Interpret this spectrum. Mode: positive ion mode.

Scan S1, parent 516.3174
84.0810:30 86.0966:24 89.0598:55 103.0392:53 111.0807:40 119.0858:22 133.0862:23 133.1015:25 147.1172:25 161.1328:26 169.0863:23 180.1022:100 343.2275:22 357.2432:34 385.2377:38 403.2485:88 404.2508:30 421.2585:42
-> Tentative composition C26H46NO9+. Confidence 0.61. Observed at 3.2 min.
Peak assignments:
m/z 89.0598 C4H9O2+
m/z 103.0392 C4H7O3+
m/z 111.0807 C7H11O+
m/z 119.0858 C9H11+
m/z 133.0862 C6H13O3+
m/z 133.1015 C10H13+
m/z 147.1172 C11H15+
m/z 161.1328 C12H17+
m/z 169.0863 C9H13O3+
m/z 180.1022 C10H14NO2+
m/z 357.2432 C23H33O3+
m/z 385.2377 C24H33O4+
m/z 403.2485 C24H35O5+
m/z 421.2585 C24H37O6+ (loss of C2H9NO3)

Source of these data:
Source: Homo sapiens
MS platform: Q Exactive
Study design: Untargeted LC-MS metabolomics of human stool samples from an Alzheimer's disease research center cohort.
Material: stool
Title: U19 Stanford ADRC Samples
